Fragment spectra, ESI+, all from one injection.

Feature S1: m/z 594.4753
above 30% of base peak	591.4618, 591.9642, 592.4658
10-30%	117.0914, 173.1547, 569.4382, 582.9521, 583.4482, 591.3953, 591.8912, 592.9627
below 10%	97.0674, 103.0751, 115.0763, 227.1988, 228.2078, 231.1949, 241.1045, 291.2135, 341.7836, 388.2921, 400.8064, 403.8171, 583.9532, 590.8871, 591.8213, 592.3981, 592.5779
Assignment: Tentative composition C35H64NO6+. A better scan would help confirm this. Much of the strong signal is not assigned to this ion. Observed at 8.7 min.

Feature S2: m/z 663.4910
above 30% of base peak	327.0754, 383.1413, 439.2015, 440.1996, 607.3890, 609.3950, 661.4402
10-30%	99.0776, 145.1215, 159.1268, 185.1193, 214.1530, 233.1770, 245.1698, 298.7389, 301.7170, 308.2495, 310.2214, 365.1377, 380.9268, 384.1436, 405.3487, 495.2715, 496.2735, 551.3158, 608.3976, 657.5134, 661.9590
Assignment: Tentative composition C36H68N2NaO7+. This spectrum alone may not be enough to confirm it. Observed at 8.8 min.

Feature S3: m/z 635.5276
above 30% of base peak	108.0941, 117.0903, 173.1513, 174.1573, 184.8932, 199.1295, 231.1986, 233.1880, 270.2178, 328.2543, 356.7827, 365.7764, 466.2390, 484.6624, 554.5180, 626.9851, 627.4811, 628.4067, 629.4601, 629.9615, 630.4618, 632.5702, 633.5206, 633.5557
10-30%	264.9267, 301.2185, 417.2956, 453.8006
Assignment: Tentative composition C39H71O6+. A better scan would help confirm this. Observed at 9.0 min.

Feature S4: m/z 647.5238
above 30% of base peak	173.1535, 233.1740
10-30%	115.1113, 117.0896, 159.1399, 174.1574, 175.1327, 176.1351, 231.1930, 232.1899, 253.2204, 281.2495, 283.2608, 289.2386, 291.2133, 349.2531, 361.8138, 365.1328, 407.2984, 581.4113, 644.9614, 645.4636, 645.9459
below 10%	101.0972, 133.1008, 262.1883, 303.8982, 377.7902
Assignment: Tentative composition C35H71N2O8+. This ion alone may not settle the call. (p = 0.59). Observed at 9.2 min.
Peaks:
- 407.2984: C21H43O7+
- 291.2133: C15H31O5+
- 283.2608: C18H35O2+
- 233.1740: C12H25O4+
- 232.1899: C12H26NO3+
- 231.1930: C13H27O3+
- 175.1327: C9H19O3+
- 173.1535: C10H21O2+
- 133.1008: C10H13+
- 117.0896: C6H13O2+
- 115.1113: C7H15O+
- 101.0972: C6H13O+

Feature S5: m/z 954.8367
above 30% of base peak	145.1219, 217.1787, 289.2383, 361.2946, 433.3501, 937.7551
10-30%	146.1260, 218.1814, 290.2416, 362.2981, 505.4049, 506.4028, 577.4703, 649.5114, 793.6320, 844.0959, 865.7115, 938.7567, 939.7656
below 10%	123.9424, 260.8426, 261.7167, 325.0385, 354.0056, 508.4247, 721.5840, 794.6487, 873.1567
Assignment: Tentative composition C61H110NO6+. The selected precursor is its M+2 isotope peak. (p = 0.61). Observed at 9.8 min.

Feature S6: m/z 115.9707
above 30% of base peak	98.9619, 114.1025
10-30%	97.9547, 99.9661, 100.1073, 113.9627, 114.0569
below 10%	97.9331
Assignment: Reads as inorganic or metal-containing ion. (p = 0.80). Observed at 9.9 min.

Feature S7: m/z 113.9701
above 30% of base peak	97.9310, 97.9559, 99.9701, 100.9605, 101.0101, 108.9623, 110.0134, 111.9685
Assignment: Reads as inorganic or metal-containing ion. (p = 0.80). Observed at 9.9 min.

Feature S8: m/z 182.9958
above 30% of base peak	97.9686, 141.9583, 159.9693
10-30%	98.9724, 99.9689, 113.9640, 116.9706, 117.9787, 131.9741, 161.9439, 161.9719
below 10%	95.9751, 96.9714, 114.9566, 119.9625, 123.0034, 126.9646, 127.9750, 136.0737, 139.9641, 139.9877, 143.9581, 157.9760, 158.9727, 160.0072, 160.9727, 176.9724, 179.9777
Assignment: Reads as inorganic or metal-containing ion. (p = 0.80). Observed at 9.9 min.

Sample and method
Source: Homo sapiens
Acquired on: maXis
Preparation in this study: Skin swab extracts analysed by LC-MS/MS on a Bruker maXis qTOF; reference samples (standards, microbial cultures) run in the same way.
Sample: material: skin swab
Dataset: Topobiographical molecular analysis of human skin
